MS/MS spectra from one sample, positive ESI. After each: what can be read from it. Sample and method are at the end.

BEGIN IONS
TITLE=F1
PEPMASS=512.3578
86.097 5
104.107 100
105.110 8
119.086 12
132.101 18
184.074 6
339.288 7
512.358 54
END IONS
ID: Tentatively LDGCC 18:3, CCC=CCC=CCC=CCCCCCCCC(=O)OCC(O)COC(OCC[N+](C)(C)C)C(=O)[O-] or a related isomer (C28H49NO7, [M+H]+). A better scan would help confirm this. Estimated probability 0.66. Observed at 12.8 min.
Fragment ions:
  86.097 C5H12N+
  104.107 C5H14NO+
  119.086 C9H11+
  132.101 C6H14NO2+
  339.288 C21H39O3+
  512.358 C28H50NO7+ precursor
Ranked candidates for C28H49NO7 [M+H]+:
  LDGCC 18:3, CCC=CCC=CCC=CCCCCCCCC(=O)OCC(O)COC(OCC[N+](C)(C)C)C(=O)[O-] 66%
  other 34%

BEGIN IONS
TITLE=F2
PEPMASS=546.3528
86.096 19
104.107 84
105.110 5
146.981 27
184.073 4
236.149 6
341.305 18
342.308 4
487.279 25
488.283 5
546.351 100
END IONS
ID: C26H54NNaO7P+; most likely C26H54NO7P as [M+Na]+. No structure assigned. Estimated probability 0.97. Observed at 14.2 min.
Fragment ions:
  86.096 C5H12N+
  104.107 C5H14NO+
  146.981 C2H5NaO4P+
  341.305 C21H41O3+
  487.279 C23H45NaO7P+
  546.351 C26H54NNaO7P+ precursor

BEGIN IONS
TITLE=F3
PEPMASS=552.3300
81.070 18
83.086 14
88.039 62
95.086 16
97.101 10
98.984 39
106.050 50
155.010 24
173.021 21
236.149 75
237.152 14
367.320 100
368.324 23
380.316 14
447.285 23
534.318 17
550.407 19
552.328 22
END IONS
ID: A weak lead: LPS 20:1, C26H50NO9P, [M+H]+. Estimated probability 0.65. Observed at 13.9 min.
Fragment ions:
  81.070 C6H9+
  83.086 C6H11+
  88.039 C3H6NO2+
  95.086 C7H11+
  97.101 C7H13+
  98.984 H4O4P+
  106.050 C3H8NO3+
  155.010 C3H8O5P+
  173.021 C3H10O6P+
  236.149 C10H22NO5+
  367.320 C23H43O3+
  380.316 C23H42NO3+
  447.285 C23H44O6P+
  534.318 C26H49NO8P+
  552.328 C26H51NO9P+ precursor

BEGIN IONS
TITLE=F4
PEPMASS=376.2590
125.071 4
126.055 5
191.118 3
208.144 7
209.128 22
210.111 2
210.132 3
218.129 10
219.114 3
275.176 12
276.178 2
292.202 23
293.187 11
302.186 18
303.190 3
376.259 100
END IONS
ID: Likely CC(C)(C)C(=O)Nc1cc(NC(=O)C(C)(C)C)cc(NC(=O)C(C)(C)C)c1 (C21H33N3O3, [M+H]+). Estimated probability 0.71. Observed at 9.5 min.
Fragment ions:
  125.071 C6H9N2O+
  126.055 C6H8NO2+
  191.118 C11H15N2O+
  208.144 C11H18N3O+
  209.128 C11H17N2O2+
  210.111 C11H16NO3+
  218.129 C12H16N3O+
  275.176 C16H23N2O2+
  292.202 C16H26N3O2+
  302.186 C17H24N3O2+
  376.259 C21H34N3O3+ precursor
Ranked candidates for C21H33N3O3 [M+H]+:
  CC(C)(C)C(=O)Nc1cc(NC(=O)C(C)(C)C)cc(NC(=O)C(C)(C)C)c1 71%
  other 29%

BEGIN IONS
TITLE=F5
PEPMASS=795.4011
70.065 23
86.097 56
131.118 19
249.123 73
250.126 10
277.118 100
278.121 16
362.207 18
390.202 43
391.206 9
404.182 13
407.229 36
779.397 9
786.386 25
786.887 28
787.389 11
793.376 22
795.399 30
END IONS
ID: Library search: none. No formula scored well. By mass alone: 131.118 C6H15N2O+, 86.097 C5H12N+, 70.065 C4H8N+. Often a marker: 70.065 (proline immonium); isomers are possible. Observed at 9.5 min.

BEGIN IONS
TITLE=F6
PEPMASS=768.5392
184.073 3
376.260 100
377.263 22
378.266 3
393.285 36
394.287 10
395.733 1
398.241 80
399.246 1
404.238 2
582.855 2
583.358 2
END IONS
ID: [2M+NH4]+ of C21H33N3O3; best candidate, uncertain: CC(C)(C)C(=O)Nc1cc(NC(=O)C(C)(C)C)cc(NC(=O)C(C)(C)C)c1. Another ion of the same compound would help confirm this. Estimated probability 0.53. Observed at 10.4 min.
Fragment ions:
  376.260 C21H34N3O3+
  393.285 C21H37N4O3+

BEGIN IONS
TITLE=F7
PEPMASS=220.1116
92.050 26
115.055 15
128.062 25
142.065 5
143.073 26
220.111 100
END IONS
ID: Likely N-phenyl-2H-naphthalen-1-imine, C1=Cc2ccccc2C(=Nc2ccccc2)C1 (C16H13N, [M+H]+). Class: Naphthalenes. Estimated probability 0.72. Observed at 12.8 min.
Fragment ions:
  92.050 C6H6N+
  115.055 C9H7+
  128.062 C10H8+•
  142.065 C10H8N+
  143.073 C10H9N+•
  220.111 C16H14N+ precursor
Ranked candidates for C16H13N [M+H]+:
  N-phenyl-2H-naphthalen-1-imine, C1=Cc2ccccc2C(=Nc2ccccc2)C1 72%
  N-phenyl-1H-naphthalen-2-imine, C1=Cc2ccccc2CC1=Nc1ccccc1 6%
  other 22%

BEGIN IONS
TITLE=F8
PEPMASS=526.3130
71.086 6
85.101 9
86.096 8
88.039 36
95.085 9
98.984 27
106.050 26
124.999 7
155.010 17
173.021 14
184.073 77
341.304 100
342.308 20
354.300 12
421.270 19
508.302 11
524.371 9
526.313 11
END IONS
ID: A weak lead: LPS 18:0, C24H48NO9P, [M+H]+. Estimated probability 0.59. Observed at 13.8 min.
Fragment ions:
  71.086 C5H11+
  85.101 C6H13+
  86.096 C5H12N+
  88.039 C3H6NO2+
  95.085 C7H11+
  98.984 H4O4P+
  106.050 C3H8NO3+
  124.999 C2H6O4P+
  155.010 C3H8O5P+
  173.021 C3H10O6P+
  341.304 C21H41O3+
  354.300 C21H40NO3+
  421.270 C21H42O6P+
  508.302 C24H47NO8P+
  526.313 C24H49NO9P+ precursor

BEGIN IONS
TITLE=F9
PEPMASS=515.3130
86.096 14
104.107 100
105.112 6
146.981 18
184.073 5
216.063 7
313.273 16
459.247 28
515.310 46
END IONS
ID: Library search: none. No formula scored well. By mass alone: 104.107 C5H14NO+, 86.096 C5H12N+. Often a marker: 104.107 (choline); isomers are possible. Observed at 12.8 min.

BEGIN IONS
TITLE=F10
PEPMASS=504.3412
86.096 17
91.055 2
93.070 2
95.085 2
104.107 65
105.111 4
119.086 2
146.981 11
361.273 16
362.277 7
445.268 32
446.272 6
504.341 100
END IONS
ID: A weak lead: LPC O-16:0, C24H52NO6P, [M+Na]+. Estimated probability 0.59. Observed at 13.4 min.
Fragment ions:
  86.096 C5H12N+
  104.107 C5H14NO+
  146.981 C2H5NaO4P+
  361.273 C23H37O3+
  445.268 C21H43NaO6P+
  504.341 C24H52NNaO6P+ precursor

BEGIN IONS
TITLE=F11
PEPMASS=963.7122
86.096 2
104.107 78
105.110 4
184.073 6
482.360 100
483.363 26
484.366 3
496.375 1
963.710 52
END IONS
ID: Tentative composition C48H105N2O12P2+. Class: Glycerophospholipids. Estimated probability 0.89. Observed at 13.2 min.
Fragment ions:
  104.107 C5H14NO+
  482.360 C24H53NO6P+
  963.710 C48H105N2O12P2+ precursor

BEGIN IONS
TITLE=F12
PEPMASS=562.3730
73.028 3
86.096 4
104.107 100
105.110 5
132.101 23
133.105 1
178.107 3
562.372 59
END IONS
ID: Tentatively LDGCC 22:6, CCC=CCC=CCC=CCC=CCC=CCC=CCCC(=O)OCC(O)COC(OCC[N+](C)(C)C)C(=O)[O-] or a related isomer (C32H51NO7, [M+H]+). Estimated probability 0.66. Observed at 13.2 min.
Fragment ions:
  104.107 C5H14NO+
  132.101 C6H14NO2+
  562.372 C32H52NO7+ precursor
Ranked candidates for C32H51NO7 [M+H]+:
  LDGCC 22:6, CCC=CCC=CCC=CCC=CCC=CCC=CCCC(=O)OCC(O)COC(OCC[N+](C)(C)C)C(=O)[O-] 66%
  CCC=CCC=CCC=CCC=CCC=CCC=CCCC(=O)OC(CO)COC(OCC[N+](C)(C)C)C(=O)[O-] (in silico) 3%
  other 31%

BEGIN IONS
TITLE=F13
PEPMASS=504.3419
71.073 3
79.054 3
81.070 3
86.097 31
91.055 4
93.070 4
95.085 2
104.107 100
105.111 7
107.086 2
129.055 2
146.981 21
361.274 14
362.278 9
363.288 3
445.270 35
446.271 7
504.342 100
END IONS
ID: A weak lead: LPC O-16:0, C24H52NO6P, [M+Na]+. Estimated probability 0.59. Observed at 13.0 min.
Fragment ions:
  86.097 C5H12N+
  91.055 C7H7+
  93.070 C7H9+
  104.107 C5H14NO+
  146.981 C2H5NaO4P+
  361.274 C23H37O3+
  445.270 C21H43NaO6P+
  504.342 C24H52NNaO6P+ precursor

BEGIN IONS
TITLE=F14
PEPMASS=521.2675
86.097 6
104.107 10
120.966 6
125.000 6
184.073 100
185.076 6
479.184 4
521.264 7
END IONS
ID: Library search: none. No formula scored well. By mass alone: 104.107 C5H14NO+, 86.097 C5H12N+. Observed at 12.2 min.

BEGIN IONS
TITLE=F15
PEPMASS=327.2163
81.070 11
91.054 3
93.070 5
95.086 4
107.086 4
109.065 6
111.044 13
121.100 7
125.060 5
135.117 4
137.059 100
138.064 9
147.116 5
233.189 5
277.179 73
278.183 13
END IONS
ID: Tentative composition C18H31O5+. Estimated probability 0.52. Observed at 11.7 min.
Fragment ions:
  81.070 C6H9+
  93.070 C7H9+
  95.086 C7H11+
  107.086 C8H11+
  109.065 C7H9O+
  111.044 C6H7O2+
  121.100 C9H13+
  125.060 C7H9O2+
  137.059 C8H9O2+
  147.116 C11H15+
  233.189 C16H25O+
  277.179 C17H25O3+
Ranked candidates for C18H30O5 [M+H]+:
  11-(2-methoxy-3,4-dimethyl-5-oxofuran-2-yl)undecanoic acid, COC1(CCCCCCCCCCC(=O)O)OC(=O)C(C)=C1C 23%
  COC(=O)CCCCCCCCCCC1(O)OC(=O)C(C)=C1C 6%
  other 71%

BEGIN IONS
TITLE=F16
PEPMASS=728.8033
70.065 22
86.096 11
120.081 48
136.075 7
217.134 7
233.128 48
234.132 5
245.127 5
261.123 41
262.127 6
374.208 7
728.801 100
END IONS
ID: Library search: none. No formula scored well. By mass alone: 136.075 C8H10NO+, 120.081 C8H10N+, 86.096 C5H12N+, 70.065 C4H8N+. Often a marker: 120.081 (phenylalanine immonium), 86.096 (leucine or isoleucine immonium), 70.065 (proline immonium); isomers are possible. Observed at 7.9 min.

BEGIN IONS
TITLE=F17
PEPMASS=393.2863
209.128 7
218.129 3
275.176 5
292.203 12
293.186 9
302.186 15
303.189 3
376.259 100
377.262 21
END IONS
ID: [M+NH4]+ of C21H33N3O3; best candidate, uncertain: CC(C)(C)C(=O)Nc1cc(NC(=O)C(C)(C)C)cc(NC(=O)C(C)(C)C)c1. Estimated probability 0.67. Observed at 10.5 min.
Fragment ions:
  209.128 C11H17N2O2+
  275.176 C16H23N2O2+
  292.203 C16H26N3O2+
  293.186 C16H25N2O3+
  376.259 C21H34N3O3+
Ranked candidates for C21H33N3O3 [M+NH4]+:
  CC(C)(C)C(=O)Nc1cc(NC(=O)C(C)(C)C)cc(NC(=O)C(C)(C)C)c1 67%
  N-[3,5-bis(2-methylbutanoylamino)phenyl]-2-methylbutanamide, CCC(C)C(=O)Nc1cc(NC(=O)C(C)CC)cc(NC(=O)C(C)CC)c1 5%
  other 28%

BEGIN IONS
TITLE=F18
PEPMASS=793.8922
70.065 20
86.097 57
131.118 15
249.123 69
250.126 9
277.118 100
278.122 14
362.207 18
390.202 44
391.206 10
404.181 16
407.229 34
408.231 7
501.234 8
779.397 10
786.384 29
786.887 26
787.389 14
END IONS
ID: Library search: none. No formula scored well. By mass alone: 131.118 C6H15N2O+, 86.097 C5H12N+, 70.065 C4H8N+. Often a marker: 70.065 (proline immonium); isomers are possible. Observed at 9.5 min.

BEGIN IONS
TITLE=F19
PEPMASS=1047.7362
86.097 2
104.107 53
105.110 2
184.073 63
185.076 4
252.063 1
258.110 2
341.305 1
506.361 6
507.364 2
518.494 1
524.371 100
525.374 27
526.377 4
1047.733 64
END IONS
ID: The ion is C52H109N2O14P2+. Observed at 14.1 min.

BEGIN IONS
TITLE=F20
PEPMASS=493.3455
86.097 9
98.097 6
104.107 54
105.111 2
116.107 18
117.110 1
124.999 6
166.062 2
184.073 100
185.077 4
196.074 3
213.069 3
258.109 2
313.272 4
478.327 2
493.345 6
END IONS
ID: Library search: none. No formula scored well. By mass alone: 116.107 C6H14NO+, 104.107 C5H14NO+, 98.097 C6H12N+, 86.097 C5H12N+. Often a marker: 104.107 (choline); isomers are possible. Observed at 13.1 min.

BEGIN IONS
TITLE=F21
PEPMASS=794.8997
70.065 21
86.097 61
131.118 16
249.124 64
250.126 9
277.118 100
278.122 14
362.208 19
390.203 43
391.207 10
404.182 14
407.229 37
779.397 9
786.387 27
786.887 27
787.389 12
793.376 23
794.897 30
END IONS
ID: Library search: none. No formula scored well. By mass alone: 131.118 C6H15N2O+, 86.097 C5H12N+, 70.065 C4H8N+. Often a marker: 70.065 (proline immonium); isomers are possible. Observed at 9.5 min.

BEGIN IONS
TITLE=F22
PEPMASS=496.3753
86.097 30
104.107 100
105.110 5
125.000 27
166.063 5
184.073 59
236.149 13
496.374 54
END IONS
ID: Likely the lipid LPC O-17:0 (C25H54NO6P, [M+H]+). Estimated probability 0.79. Observed at 13.9 min.
Fragment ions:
  86.097 C5H12N+
  104.107 C5H14NO+
  125.000 C2H6O4P+
  166.063 C5H13NO3P+
  496.374 C25H55NO6P+ precursor

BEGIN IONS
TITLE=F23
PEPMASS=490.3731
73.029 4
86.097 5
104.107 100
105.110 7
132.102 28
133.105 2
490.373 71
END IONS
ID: [M+H]+ of C26H51NO7; probably LDGCC 16:0, CCCCCCCCCCCCCCCC(=O)OCC(O)COC(OCC[N+](C)(C)C)C(=O)[O-] or a near isomer. Estimated probability 0.84. Observed at 13.9 min.
Fragment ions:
  86.097 C5H12N+
  104.107 C5H14NO+
  132.102 C6H14NO2+
  490.373 C26H52NO7+ precursor
Ranked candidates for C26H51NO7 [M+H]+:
  LDGCC 16:0, CCCCCCCCCCCCCCCC(=O)OCC(O)COC(OCC[N+](C)(C)C)C(=O)[O-] 84%
  other 16%

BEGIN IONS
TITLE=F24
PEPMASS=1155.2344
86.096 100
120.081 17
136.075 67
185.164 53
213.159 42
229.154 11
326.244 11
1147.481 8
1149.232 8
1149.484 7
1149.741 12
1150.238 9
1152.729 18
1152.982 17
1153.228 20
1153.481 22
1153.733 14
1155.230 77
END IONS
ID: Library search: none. No formula scored well. By mass alone: 136.075 C8H10NO+, 120.081 C8H10N+, 86.096 C5H12N+. Often a marker: 136.075 (tyrosine immonium), 120.081 (phenylalanine immonium), 86.096 (leucine or isoleucine immonium); isomers are possible. Observed at 8.4 min.

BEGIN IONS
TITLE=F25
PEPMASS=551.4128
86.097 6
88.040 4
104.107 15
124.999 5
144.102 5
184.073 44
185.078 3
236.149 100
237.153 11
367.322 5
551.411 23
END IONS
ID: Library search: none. No formula scored well. By mass alone: 144.102 C7H14NO2+, 104.107 C5H14NO+, 86.097 C5H12N+. Often a marker: 104.107 (choline); isomers are possible. Observed at 14.2 min.

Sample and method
Organism: Orbicella faveolata
Mass spectrometer: impact II
Preparation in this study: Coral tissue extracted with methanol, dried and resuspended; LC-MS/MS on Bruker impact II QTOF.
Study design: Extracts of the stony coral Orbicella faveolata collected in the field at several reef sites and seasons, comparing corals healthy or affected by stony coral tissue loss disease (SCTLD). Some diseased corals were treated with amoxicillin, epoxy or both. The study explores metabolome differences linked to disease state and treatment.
Health: healthy (SCTLD absent)
Setting: ECA
Material: coral tissue extract
Time: Winter
Study: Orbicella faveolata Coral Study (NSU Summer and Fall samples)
